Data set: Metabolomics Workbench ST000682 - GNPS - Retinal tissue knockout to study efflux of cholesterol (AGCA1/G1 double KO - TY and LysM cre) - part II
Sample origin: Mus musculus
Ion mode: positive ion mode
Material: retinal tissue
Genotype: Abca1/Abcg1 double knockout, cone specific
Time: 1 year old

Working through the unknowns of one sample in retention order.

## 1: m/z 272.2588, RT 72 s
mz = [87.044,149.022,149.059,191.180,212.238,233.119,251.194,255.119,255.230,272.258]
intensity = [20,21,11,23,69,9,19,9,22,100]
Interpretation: Ion C16H34NO2+, likely [M+H]+ of C16H33NO2; structure open.
Assigned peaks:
87.044 C4H7O2+ (loss of C12H27N)
191.180 C14H23+ (loss of C2H11NO2)
212.238 C14H30N+ (loss of C2H4O2)
272.258 C16H34NO2+ precursor

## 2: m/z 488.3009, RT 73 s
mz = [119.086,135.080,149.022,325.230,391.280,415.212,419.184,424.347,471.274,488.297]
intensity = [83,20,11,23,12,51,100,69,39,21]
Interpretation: Precursor loses NH3 to 471.274. Low-mass fragments fit 119.086 C9H11+.

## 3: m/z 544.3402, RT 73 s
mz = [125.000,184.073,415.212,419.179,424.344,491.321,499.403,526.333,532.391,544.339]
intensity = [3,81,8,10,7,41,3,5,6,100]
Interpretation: A weak lead: LPC 20:4, C28H50NO7P, [M+H]+.
Assigned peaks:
184.073 C5H15NO4P+
415.212 C20H34NO6P+•
424.344 C25H46NO4+ (loss of C3H5O3P)
544.339 C28H51NO7P+ precursor

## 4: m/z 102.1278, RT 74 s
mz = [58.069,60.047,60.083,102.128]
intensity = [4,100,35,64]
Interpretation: Tentative composition C6H16N+. Much of the strong signal is not assigned to this ion.

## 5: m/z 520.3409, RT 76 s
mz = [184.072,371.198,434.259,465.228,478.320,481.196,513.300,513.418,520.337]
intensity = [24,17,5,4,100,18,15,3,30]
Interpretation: Tentative composition C26H51NO7P+. Much of the strong signal is not assigned to this ion.

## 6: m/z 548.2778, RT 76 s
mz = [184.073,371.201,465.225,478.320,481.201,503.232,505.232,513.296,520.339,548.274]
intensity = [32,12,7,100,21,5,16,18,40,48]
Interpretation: Tentative composition C27H44NNaO7P+. This ion alone may not settle the call.

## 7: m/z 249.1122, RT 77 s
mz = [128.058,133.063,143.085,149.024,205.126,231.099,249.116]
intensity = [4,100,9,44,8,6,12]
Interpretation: Composition C14H17O4+; not identified further. This scan alone may not settle the call.

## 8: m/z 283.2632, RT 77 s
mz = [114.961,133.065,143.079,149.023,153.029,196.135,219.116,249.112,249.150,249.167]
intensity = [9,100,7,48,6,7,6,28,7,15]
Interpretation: Tentative composition C18H35O2+.

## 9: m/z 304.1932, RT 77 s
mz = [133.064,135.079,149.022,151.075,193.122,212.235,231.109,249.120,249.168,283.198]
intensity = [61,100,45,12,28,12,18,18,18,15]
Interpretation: Tentative composition C18H26NO3+. This spectrum alone may not be enough to confirm it.

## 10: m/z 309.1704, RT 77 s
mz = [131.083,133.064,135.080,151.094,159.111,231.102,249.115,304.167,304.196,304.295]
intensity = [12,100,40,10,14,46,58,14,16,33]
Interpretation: Tentative composition C17H25O5+.

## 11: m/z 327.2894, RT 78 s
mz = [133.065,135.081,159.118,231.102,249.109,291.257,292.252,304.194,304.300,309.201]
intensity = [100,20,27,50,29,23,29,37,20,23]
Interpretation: Precursor loses H2O + NH3 to 292.252.

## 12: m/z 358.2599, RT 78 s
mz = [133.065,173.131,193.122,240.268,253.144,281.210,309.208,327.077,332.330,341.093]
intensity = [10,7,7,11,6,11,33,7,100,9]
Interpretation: Tentative composition C19H36NO5+. Much of the strong signal is not assigned to this ion.

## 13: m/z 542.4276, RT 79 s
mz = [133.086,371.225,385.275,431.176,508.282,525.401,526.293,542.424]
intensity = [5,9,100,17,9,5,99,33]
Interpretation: Tentative composition C27H60NO9+. This spectrum alone may not be enough to confirm it. Much of the strong signal is not assigned to this ion.

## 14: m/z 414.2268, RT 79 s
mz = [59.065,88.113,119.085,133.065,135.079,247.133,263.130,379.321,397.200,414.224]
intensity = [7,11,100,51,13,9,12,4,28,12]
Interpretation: Ion C24H32NO5+, likely [M+NH4]+ of C24H28O5; structure open.
Assigned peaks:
119.085 C9H11+
133.065 C9H9O+
247.133 C15H19O3+ (loss of C9H13NO2)
263.130 C18H17NO+•
397.200 C24H29O5+ (loss of NH3)
414.224 C24H32NO5+ precursor

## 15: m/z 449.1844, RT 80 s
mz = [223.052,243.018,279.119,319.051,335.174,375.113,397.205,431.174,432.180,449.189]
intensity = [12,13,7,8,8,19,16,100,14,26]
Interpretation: Tentative composition C23H30ClN2O5+.
Assigned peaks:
223.052 C12H12ClO2+
375.113 C19H20ClN2O4+ (loss of C4H10O)
431.174 C23H28ClN2O4+ (loss of H2O)

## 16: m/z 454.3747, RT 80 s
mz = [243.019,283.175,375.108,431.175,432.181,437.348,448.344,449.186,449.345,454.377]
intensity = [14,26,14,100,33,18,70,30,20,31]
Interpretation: Tentative composition C23H52NO7+. This scan alone may not settle the call. Much of the strong signal is not assigned to this ion.

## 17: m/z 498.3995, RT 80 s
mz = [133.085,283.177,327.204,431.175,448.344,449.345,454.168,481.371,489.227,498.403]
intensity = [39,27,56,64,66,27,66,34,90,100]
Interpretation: Tentative composition C25H56NO8+. This spectrum alone may not be enough to confirm it.

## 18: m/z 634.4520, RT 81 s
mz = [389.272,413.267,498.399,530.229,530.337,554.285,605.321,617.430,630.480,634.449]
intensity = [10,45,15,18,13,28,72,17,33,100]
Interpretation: Tentative composition C33H64NO10+. This scan alone may not settle the call. Much of the strong signal is not assigned to this ion.

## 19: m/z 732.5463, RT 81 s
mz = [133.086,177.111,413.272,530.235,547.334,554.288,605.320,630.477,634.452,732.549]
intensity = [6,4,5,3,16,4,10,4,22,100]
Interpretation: Tentative composition C36H78NO13+. This scan alone may not settle the call.
Assigned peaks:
133.086 C6H13O3+
413.272 C19H41O9+
547.334 C24H51O13+ (loss of C12H27N)
634.452 C33H64NO10+ (loss of C3H14O3)
732.549 C36H78NO13+ precursor

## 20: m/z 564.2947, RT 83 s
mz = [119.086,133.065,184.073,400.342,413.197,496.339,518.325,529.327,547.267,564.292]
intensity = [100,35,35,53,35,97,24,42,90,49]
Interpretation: Precursor loses NH3 to 547.267. Low-mass fragments fit 119.086 C9H11+.

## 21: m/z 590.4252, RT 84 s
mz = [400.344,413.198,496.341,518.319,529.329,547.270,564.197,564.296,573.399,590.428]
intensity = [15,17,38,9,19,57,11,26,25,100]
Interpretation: Tentative composition C31H60NO9+. This scan alone may not settle the call.

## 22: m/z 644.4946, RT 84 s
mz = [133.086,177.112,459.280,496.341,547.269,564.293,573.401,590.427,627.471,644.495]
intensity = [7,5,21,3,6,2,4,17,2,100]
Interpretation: Ion C32H70NO11+, likely [M+NH4]+ of C32H66O11; structure open. Likely class: Organooxygen compounds.
Structure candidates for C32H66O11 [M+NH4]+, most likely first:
CCCCCCCCCCCCOCCOCCOCCOCCOCCOCCOCCOCCOCCOCCO: 0.35
CCCCCCCCCCC(C)OCCOCCOCCOCCOCCOCCOCCOCCOCCOCCO (in silico): 0.03
not listed: 0.62
Assigned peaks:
133.086 C6H13O3+
177.112 C8H17O4+
459.280 C20H43O11+ (loss of C12H27N)
627.471 C32H67O11+ (loss of NH3)
644.495 C32H70NO11+ precursor

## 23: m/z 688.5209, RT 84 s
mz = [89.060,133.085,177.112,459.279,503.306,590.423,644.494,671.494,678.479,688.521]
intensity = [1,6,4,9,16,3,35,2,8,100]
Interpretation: Tentative composition C34H74NO12+. This scan alone may not settle the call.

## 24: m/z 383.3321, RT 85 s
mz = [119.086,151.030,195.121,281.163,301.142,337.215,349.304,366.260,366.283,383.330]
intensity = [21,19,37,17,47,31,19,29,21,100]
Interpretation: Low-mass fragments fit 119.086 C9H11+.

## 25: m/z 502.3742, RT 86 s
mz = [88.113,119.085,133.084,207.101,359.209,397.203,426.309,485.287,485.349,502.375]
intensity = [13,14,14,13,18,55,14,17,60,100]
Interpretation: Tentative composition C27H52NO7+.

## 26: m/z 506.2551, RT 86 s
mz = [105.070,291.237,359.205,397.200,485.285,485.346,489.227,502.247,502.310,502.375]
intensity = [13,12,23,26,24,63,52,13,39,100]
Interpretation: Precursor loses NH3 to 489.227. Low-mass fragments fit 105.070 C8H9+.

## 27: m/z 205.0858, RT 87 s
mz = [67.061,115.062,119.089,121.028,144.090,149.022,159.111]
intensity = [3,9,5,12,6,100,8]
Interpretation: Tentatively Monobutyl phthalate, CCCCOC(=O)c1ccccc1C(=O)O or a related isomer (C12H14O4, [M+H-H2O]+). This scan alone may not settle the call.
Structure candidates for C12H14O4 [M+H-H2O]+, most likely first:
Monobutyl phthalate, CCCCOC(=O)c1ccccc1C(=O)O: 0.31
Diethyl phthalate, CCOC(=O)c1ccccc1C(=O)OCC: 0.03
not listed: 0.66
Assigned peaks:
121.028 C7H5O2+ (loss of C5H8O)
149.022 C8H5O3+ (loss of C4H8)

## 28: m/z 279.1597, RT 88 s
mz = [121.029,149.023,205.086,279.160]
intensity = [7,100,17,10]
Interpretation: Tentatively Dibutyl phthalate, CCCCOC(=O)c1ccccc1C(=O)OCCCC or a related isomer (C16H22O4, [M+H]+). Likely class: Benzene and substituted derivatives.
Structure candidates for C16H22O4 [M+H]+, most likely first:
Dibutyl phthalate, CCCCOC(=O)c1ccccc1C(=O)OCCCC: 0.41
Octyl hydrogen phthalate, CCCCCCCCOC(=O)c1ccccc1C(=O)O: 0.09
Butyl isobutyl phthalate, CCCCOC(=O)c1ccccc1C(=O)OCC(C)C: 0.08
Diisobutyl phthalate, CC(C)COC(=O)c1ccccc1C(=O)OCC(C)C: 0.05
not listed: 0.37
Assigned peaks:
121.029 C7H5O2+ (loss of C9H18O2)
149.023 C8H5O3+ (loss of C8H18O)
205.086 C12H13O3+ (loss of C4H10O)
279.160 C16H23O4+ precursor

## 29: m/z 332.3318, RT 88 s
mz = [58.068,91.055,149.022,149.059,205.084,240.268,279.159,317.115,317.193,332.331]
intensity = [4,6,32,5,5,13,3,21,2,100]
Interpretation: Tentative composition C23H42N+.

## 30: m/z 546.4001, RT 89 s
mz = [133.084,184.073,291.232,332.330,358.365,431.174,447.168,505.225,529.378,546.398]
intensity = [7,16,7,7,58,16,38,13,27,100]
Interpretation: Tentative composition C29H56NO8+. This scan alone may not settle the call.

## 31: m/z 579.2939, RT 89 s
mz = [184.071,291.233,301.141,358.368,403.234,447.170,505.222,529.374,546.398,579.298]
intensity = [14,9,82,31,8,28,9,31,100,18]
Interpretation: Tentative composition C32H44NaO8+. Much of the strong signal is not assigned to this ion.

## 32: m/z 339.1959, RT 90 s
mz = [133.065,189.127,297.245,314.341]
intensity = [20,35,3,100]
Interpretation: Tentative composition C22H27O3+. Much of the strong signal is not assigned to this ion.

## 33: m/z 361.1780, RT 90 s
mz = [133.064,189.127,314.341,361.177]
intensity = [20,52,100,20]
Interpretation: Tentative composition C22H26NaO3+. This ion alone may not settle the call. Much of the strong signal is not assigned to this ion.

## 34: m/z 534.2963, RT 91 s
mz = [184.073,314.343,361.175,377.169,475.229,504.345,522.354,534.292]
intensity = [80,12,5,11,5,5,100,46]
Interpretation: Tentative composition C24H50KNO7P+.
